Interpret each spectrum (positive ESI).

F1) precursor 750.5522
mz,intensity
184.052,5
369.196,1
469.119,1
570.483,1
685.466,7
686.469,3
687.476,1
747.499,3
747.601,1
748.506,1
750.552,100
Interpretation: Best ion formula, uncertain: C41H77NNaO9+. Another ion of the same compound would help confirm this. Retention time: 9.2 min.

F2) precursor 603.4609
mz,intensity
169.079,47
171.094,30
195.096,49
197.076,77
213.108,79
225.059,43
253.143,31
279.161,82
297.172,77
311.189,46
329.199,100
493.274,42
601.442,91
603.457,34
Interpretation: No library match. No formula scored well. Retention time: 9.3 min.

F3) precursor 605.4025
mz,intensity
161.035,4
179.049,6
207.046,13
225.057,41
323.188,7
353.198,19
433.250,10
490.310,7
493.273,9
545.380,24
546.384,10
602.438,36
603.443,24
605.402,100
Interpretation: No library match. No formula scored well. Losses from the precursor: C2H4O2 to 545.380. Retention time: 9.4 min.

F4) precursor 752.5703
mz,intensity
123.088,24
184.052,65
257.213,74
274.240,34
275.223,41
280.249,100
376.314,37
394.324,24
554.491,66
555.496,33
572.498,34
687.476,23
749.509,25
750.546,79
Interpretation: Best ion formula, uncertain: C43H78NO9+. Another ion of the same compound would help confirm this. Retention time: 9.4 min.

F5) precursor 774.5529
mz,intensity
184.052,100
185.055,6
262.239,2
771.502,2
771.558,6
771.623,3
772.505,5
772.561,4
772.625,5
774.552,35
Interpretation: Probably HexCer 37:4;O3, C43H77NO9, as [M+Na]+. A better scan would help confirm this. Retention time: 9.4 min.
Assigned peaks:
- 184.052: C12H8O2+•
- 774.552: C43H77NNaO9+ precursor

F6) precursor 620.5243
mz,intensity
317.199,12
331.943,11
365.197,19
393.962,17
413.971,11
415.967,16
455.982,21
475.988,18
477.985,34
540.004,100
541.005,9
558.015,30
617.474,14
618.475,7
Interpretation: Likely inorganic or metal-containing ion. Retention time: 9.8 min.

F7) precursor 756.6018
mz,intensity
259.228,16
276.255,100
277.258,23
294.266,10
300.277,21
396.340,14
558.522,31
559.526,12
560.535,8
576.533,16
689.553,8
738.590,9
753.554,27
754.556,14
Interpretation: Best ion formula, uncertain: C43H82NO9+. A better scan would help confirm this. Retention time: 9.9 min.

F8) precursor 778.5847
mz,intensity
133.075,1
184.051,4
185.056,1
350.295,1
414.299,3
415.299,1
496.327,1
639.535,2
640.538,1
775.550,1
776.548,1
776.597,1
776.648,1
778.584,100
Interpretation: Best ion formula, uncertain: C43H81NNaO9+. Another ion of the same compound would help confirm this. Retention time: 9.9 min.
Assigned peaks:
- 184.051: C12H8O2+•
- 496.327: C27H46NO7+
- 639.535: C42H71O4+
- 778.584: C43H81NNaO9+ precursor

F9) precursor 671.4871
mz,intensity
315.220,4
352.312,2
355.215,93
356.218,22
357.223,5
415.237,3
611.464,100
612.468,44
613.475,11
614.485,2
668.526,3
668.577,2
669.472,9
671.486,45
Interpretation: [M+Na]+ of C39H68O7; a weak lead is Uvaricin, CCCCCCCCCCC(OC(C)=O)C1CCC(C2CCC(C(O)CCCCCCCCCCCCC3=CC(C)OC3=O)O2)O1 or something close to it. Retention time: 10.0 min.

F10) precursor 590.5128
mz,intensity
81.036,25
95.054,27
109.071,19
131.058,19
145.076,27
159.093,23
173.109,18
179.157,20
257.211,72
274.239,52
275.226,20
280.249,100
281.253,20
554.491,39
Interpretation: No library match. No formula scored well. Losses from the precursor: 2 H2O to 554.491. Low-mass fragments fit 145.076 C9H9N2+. Retention time: 10.0 min.

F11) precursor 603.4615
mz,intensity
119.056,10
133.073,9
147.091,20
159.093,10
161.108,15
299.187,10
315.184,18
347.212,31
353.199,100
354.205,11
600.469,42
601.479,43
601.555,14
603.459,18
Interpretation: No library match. No formula scored well. Low-mass fragments fit 161.108 C10H13N2+. Retention time: 10.2 min.

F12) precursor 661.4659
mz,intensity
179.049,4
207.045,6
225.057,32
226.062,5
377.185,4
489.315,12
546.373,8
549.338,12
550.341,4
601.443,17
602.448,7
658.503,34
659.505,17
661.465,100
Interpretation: Best ion formula, uncertain: C37H66NaO8+. Retention time: 10.2 min.

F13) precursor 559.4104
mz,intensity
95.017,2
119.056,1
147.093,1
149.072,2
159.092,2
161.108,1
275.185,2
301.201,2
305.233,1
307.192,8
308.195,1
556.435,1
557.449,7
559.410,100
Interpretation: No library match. No formula scored well. Retention time: 10.2 min.

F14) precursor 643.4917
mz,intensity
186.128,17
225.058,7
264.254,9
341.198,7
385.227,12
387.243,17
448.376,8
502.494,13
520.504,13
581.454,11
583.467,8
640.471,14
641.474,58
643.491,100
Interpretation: Best ion formula, uncertain: C38H68NaO6+. A better scan would help confirm this. Retention time: 10.2 min.

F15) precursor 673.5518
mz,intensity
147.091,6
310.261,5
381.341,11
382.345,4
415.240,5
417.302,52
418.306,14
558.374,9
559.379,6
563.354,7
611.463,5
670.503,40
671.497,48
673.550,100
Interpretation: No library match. No formula scored well. Retention time: 10.4 min.

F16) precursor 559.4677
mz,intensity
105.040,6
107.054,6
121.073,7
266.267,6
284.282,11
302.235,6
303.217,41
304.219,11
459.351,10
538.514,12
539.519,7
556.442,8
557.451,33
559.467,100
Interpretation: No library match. No formula scored well. Retention time: 10.4 min.

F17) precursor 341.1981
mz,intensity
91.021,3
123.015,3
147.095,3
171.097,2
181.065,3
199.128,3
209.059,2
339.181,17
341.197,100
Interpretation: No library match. Formula candidates: C19H25N4O2+ (score 0.20, explains 47%). Retention time: 10.4 min.

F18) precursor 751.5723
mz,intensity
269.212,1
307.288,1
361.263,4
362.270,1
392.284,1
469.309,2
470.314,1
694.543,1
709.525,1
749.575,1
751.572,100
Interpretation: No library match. Formula candidates: C41H81N2NaO6P+ (score 0.13, explains 93%). Losses from the precursor: C3H6 to 709.525. Retention time: 10.7 min.

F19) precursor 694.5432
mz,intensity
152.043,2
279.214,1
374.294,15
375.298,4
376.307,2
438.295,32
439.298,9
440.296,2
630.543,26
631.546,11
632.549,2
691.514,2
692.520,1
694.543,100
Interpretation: Likely inorganic or metal-containing ion. A better scan would help confirm this. Retention time: 10.7 min.

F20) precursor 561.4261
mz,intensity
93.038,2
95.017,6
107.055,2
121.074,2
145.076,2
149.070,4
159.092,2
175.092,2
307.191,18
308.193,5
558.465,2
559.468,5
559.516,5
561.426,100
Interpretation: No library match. No formula scored well. Low-mass fragments fit 145.076 C9H9N2+. Retention time: 10.7 min.

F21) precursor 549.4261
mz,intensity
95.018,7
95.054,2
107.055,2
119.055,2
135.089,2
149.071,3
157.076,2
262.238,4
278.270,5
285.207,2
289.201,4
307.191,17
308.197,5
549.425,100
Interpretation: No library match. No formula scored well. Low-mass fragments fit 157.076 C10H9N2+. Retention time: 10.8 min.

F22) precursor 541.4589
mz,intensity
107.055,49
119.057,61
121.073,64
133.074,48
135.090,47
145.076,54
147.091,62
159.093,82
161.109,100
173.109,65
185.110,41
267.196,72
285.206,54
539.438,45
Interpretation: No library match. No formula scored well. Low-mass fragments fit 145.076 C9H9N2+. Retention time: 10.9 min.

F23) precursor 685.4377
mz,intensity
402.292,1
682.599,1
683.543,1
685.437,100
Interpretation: Composition C42H63NaO4P+; not identified further. Another ion of the same compound would help confirm this. Retention time: 11.0 min.

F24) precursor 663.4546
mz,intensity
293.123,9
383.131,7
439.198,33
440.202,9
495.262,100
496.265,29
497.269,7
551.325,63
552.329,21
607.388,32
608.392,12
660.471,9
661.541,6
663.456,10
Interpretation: Composition C42H64O4P+; not identified further. A better scan would help confirm this. Retention time: 11.0 min.

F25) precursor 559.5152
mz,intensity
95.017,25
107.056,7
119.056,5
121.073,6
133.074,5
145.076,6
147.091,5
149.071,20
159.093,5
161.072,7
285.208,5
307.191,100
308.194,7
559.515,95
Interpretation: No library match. No formula scored well. Low-mass fragments fit 145.076 C9H9N2+. Retention time: 11.1 min.

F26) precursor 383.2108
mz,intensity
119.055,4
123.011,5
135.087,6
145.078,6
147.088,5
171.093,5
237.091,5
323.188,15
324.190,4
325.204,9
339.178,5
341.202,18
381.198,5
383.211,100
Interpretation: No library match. No formula scored well. Losses from the precursor: C2H4O2 to 323.188. Retention time: 11.3 min.

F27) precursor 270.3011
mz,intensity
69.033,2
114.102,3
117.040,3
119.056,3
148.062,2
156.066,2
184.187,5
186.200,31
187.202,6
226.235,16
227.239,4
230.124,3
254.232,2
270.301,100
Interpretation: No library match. No formula scored well. Retention time: 11.6 min.

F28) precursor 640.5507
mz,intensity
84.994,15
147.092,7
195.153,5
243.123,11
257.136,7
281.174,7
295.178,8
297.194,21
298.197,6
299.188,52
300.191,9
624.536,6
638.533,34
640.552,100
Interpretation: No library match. No formula scored well. Retention time: 11.7 min.

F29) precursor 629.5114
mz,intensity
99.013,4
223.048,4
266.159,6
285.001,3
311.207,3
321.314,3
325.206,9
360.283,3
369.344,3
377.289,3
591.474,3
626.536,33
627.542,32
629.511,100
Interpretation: Likely inorganic or metal-containing ion. A better scan would help confirm this. Retention time: 11.8 min.

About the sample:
Sample origin: Sarcophyton glaucum
MS platform: maXis
Run details: strain: S. glaucum clade F; extract: dichloromethane-methanol (1:1); setting: Short Drop-Off; latitude and longitude as deposited: 7.27 N, 134.53 E; method: C18 reverse phase, ESI positive, maXis; material: soft coral crude extract
Dataset: Sarcophyton coral samples from Palau
